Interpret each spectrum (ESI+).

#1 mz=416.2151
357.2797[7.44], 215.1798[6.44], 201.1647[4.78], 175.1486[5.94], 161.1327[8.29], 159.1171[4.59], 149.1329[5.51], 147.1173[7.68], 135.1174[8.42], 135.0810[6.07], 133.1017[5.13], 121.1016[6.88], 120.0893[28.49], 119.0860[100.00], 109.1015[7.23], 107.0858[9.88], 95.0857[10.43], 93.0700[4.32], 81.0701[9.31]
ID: Fragments with one fitting formula: 161.1327 C12H17+, 149.1329 C11H17+, 147.1173 C11H15+, 135.1174 C10H15+, 135.0810 C9H11O+, 133.1017 C10H13+, 121.1016 C9H13+, 119.0860 C9H11+, 109.1015 C8H13+, 107.0858 C8H11+, 95.0857 C7H11+, 81.0701 C6H9+. No confident formula. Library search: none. Retention 4.8 min.

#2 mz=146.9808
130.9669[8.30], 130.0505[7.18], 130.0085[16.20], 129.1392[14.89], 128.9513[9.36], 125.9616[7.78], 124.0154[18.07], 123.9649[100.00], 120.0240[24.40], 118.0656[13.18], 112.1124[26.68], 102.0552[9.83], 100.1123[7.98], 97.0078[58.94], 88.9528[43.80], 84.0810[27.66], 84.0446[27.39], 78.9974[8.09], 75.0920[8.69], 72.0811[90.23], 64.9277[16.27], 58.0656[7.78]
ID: No confident formula. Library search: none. Retention 9.0 min.

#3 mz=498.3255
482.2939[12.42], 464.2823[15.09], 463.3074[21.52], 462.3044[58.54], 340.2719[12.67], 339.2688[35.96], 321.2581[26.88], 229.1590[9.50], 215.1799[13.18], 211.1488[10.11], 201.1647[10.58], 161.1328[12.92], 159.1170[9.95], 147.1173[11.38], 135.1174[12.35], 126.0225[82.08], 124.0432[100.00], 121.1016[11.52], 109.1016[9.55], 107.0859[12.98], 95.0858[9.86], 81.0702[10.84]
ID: Likely formula C27H47NO5S ([M+H]+, ion C27H48NO5S+). Retention 4.5 min.
Peak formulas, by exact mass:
  m/z 482.2939 C26H44NO5S+ loss of CH4
  m/z 464.2823 C26H42NO4S+ loss of CH6O
  m/z 462.3044 C27H44NO3S+ loss of 2 H2O
  m/z 339.2688 C24H35O+ loss of C3H13NO4S
  m/z 321.2581 C24H33+ loss of C3H15NO5S
  m/z 229.1590 C16H21O+
  m/z 215.1799 C16H23+
  m/z 211.1488 C16H19+
  m/z 201.1647 C15H21+
  m/z 161.1328 C12H17+
  m/z 159.1170 C12H15+
  m/z 147.1173 C11H15+
  m/z 135.1174 C10H15+
  m/z 126.0225 C2H8NO3S+
  m/z 124.0432 C3H10NO2S+
  m/z 121.1016 C9H13+
  m/z 109.1016 C8H13+
  m/z 107.0859 C8H11+
  m/z 95.0858 C7H11+
  m/z 81.0702 C6H9+
Ranked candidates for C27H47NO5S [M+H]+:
  CC(CCC(=O)NCCS(C)(=O)=O)C1CCC2C3CCC4CC(O)CCC4(C)C3CC(O)C12C 0.16
  CC(CCC(=O)NCCS(=O)(=O)O)C1CCC2C1(C)CCC1C3(C)CCCCC3CC(O)C12C 0.04
  CC(CCC(=O)NCCS(C)(=O)=O)C1CCC2C3C(O)CC4CC(O)CCC4(C)C3CCC12C 0.04
  CC1CCC2(C)C(C1)CC(O)C1C2CCC2(C)C(C(C)CCC(=O)NCCS(=O)(=O)O)CCC12 0.04
  none of these 0.72

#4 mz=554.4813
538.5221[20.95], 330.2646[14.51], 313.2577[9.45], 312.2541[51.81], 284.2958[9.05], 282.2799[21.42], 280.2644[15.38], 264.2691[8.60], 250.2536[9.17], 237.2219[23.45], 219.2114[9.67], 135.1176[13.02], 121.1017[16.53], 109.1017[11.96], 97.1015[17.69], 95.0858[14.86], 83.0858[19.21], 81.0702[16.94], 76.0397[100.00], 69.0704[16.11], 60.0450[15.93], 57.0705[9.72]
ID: [M+H]+ of C33H63NO5; a weak lead is CC(C)CCCCCCCCCCCC(=O)OC(CCCCCCCCCCC(C)C)CC(=O)NCC(=O)O or something close to it. Retention 7.0 min.
Peak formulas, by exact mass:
  m/z 330.2646 C18H36NO4+
  m/z 312.2541 C18H34NO3+
  m/z 284.2958 C18H38NO+
  m/z 282.2799 C18H36NO+
  m/z 280.2644 C18H34NO+
  m/z 264.2691 C18H34N+
  m/z 250.2536 C17H32N+
  m/z 237.2219 C16H29O+
  m/z 219.2114 C16H27+
  m/z 135.1176 C10H15+
  m/z 121.1017 C9H13+
  m/z 109.1017 C8H13+
  m/z 97.1015 C7H13+
  m/z 95.0858 C7H11+
  m/z 83.0858 C6H11+
  m/z 81.0702 C6H9+
  m/z 76.0397 C2H6NO2+
  m/z 69.0704 C5H9+
  m/z 60.0450 C2H6NO+
  m/z 57.0705 C4H9+
Ranked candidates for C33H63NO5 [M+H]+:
  Topostin B-553, CCCCCCCCCCCCCC(CC(=O)NCC(=O)O)OC(=O)CCCCCCCCCCCC(C)C 0.15
  CC(C)CCCCCCCCCCCC(=O)OC(CCCCCCCCCCC(C)C)CC(=O)NCC(=O)O 0.12
  none of these 0.73

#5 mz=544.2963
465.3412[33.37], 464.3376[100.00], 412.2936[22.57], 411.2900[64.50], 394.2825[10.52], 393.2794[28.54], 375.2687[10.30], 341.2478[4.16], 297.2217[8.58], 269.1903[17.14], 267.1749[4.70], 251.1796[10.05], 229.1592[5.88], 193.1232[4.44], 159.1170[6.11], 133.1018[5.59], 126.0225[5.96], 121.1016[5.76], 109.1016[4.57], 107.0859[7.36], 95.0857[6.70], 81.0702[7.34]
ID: Ion formula probably C27H46NO8S+. Retention 4.0 min.
Peak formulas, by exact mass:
  m/z 464.3376 C27H46NO5+ loss of SO3
  m/z 341.2478 C23H33O2+
  m/z 297.2217 C21H29O+
  m/z 269.1903 C19H25O+
  m/z 267.1749 C19H23O+
  m/z 251.1796 C19H23+
  m/z 229.1592 C16H21O+
  m/z 193.1232 C12H17O2+
  m/z 159.1170 C12H15+
  m/z 133.1018 C10H13+
  m/z 121.1016 C9H13+
  m/z 109.1016 C8H13+
  m/z 107.0859 C8H11+
  m/z 95.0857 C7H11+
  m/z 81.0702 C6H9+

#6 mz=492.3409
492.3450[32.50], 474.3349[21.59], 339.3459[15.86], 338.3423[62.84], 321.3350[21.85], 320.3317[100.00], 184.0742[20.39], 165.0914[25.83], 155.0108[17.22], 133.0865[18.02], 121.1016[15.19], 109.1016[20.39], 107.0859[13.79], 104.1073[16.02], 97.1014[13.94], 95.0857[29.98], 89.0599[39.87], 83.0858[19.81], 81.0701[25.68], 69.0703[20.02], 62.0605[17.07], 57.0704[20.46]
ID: Fragments with one fitting formula: 133.0865 C6H13O3+, 121.1016 C9H13+, 109.1016 C8H13+, 107.0859 C8H11+, 104.1073 C5H14NO+, 97.1014 C7H13+, 95.0857 C7H11+, 89.0599 C4H9O2+, 83.0858 C6H11+, 81.0701 C6H9+, 69.0703 C5H9+, 62.0605 C2H8NO+, 57.0704 C4H9+. Commonly read as 133.0865 (polyethylene glycol unit), 104.1073 (choline), 89.0599 (polyethylene glycol unit), though other structures fit. No confident formula. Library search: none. Retention 5.5 min.

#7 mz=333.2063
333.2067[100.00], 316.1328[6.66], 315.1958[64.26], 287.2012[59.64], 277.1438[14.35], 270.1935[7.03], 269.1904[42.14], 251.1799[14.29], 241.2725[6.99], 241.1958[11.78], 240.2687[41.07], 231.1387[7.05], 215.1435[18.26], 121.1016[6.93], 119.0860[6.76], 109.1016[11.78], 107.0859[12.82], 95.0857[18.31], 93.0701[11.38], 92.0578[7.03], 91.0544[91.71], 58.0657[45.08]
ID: Likely formula C20H28O4 ([M+H]+, ion C20H29O4+). Retention 6.0 min.
Peak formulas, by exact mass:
  m/z 333.2067 C20H29O4+ (precursor)
  m/z 315.1958 C20H27O3+ loss of H2O
  m/z 287.2012 C19H27O2+ loss of CH2O2
  m/z 277.1438 C16H21O4+ loss of C4H8
  m/z 269.1904 C19H25O+ loss of CH2O2 + H2O
  m/z 251.1799 C19H23+ loss of CH6O4
  m/z 241.1958 C18H25+ loss of C2H4O4
  m/z 231.1387 C15H19O2+ loss of C5H10O2
  m/z 215.1435 C15H19O+ loss of C5H10O3
  m/z 121.1016 C9H13+
  m/z 119.0860 C9H11+
  m/z 109.1016 C8H13+
  m/z 107.0859 C8H11+
  m/z 95.0857 C7H11+
  m/z 93.0701 C7H9+
  m/z 91.0544 C7H7+

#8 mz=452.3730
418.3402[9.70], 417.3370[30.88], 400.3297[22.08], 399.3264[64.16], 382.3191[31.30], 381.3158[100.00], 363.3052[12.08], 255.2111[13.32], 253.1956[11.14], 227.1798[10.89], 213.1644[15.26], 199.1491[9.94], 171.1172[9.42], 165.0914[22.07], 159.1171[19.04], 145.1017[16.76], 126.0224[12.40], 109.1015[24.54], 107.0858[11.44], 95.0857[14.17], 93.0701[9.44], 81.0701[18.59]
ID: Likely formula C27H46O4 ([M+NH4]+, ion C27H50NO4+). Retention 3.7 min.
Peak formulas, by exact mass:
  m/z 417.3370 C27H45O3+ loss of H2O + NH3
  m/z 399.3264 C27H43O2+ loss of 2 H2O + NH3
  m/z 381.3158 C27H41O+ loss of H9NO3
  m/z 363.3052 C27H39+ loss of H11NO4
  m/z 227.1798 C17H23+
  m/z 213.1644 C16H21+
  m/z 199.1491 C15H19+
  m/z 171.1172 C13H15+
  m/z 165.0914 C10H13O2+
  m/z 159.1171 C12H15+
  m/z 145.1017 C11H13+
  m/z 109.1015 C8H13+
  m/z 107.0858 C8H11+
  m/z 95.0857 C7H11+
  m/z 93.0701 C7H9+
  m/z 81.0701 C6H9+
Ranked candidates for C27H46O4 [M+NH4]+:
  3alpha,7alpha,12alpha-trihydroxy-5beta-cholestan-26-al, CC(C=O)CCCC(C)C1CCC2C3C(O)CC4CC(O)CCC4(C)C3CC(O)C12C 0.12
  5-Cholestene-3beta,7alpha,12alpha,25-tetrol, CC(CCCC(C)(C)O)C1CCC2C3C(O)C=C4CC(O)CCC4(C)C3CC(O)C12C 0.04
  CC(CCC(O)C(C)(C)O)C1CCC2C3C(O)CC4CC(=O)CCC4(C)C3CCC12C 0.03
  none of these 0.81

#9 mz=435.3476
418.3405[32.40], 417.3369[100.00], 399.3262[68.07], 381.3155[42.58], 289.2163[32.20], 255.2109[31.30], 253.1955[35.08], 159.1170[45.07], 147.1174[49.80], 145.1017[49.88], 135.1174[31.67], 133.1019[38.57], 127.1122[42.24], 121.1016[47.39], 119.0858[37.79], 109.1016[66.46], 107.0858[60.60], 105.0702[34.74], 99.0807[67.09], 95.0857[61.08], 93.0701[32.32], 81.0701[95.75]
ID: Likely Latimerol, CC(CCCC(CO)CO)C1CCC2C3C(O)CC4CC(O)CCC4(C)C3CC(O)C12C or a close isomer (C27H48O5, [M+H-H2O]+). Class: Steroids and steroid derivatives. Retention 3.8 min.
Peak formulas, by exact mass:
  m/z 417.3369 C27H45O3+ loss of H2O
  m/z 399.3262 C27H43O2+ loss of 2 H2O
  m/z 381.3155 C27H41O+ loss of 3 H2O
  m/z 289.2163 C19H29O2+ loss of C8H18O2
  m/z 159.1170 C12H15+
  m/z 147.1174 C11H15+
  m/z 145.1017 C11H13+
  m/z 135.1174 C10H15+
  m/z 133.1019 C10H13+
  m/z 127.1122 C8H15O+
  m/z 121.1016 C9H13+
  m/z 119.0858 C9H11+
  m/z 109.1016 C8H13+
  m/z 107.0858 C8H11+
  m/z 105.0702 C8H9+
  m/z 99.0807 C6H11O+
  m/z 95.0857 C7H11+
  m/z 93.0701 C7H9+
  m/z 81.0701 C6H9+

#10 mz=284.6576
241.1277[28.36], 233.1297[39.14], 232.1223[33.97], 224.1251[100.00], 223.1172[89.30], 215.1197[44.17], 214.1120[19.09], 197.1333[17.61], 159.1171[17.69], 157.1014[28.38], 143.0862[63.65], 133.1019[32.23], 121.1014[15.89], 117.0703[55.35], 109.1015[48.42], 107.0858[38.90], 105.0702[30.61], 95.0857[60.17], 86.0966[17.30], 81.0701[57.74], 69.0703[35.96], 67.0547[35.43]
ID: Fragments with one fitting formula: 81.0701 C6H9+, 69.0703 C5H9+, 67.0547 C5H7+. No confident formula. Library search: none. Retention 4.4 min.

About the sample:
Organism: Mus musculus
Acquired on: Q-Exactive
Sample: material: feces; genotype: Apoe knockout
Title: ApoEKO IHC mousegut
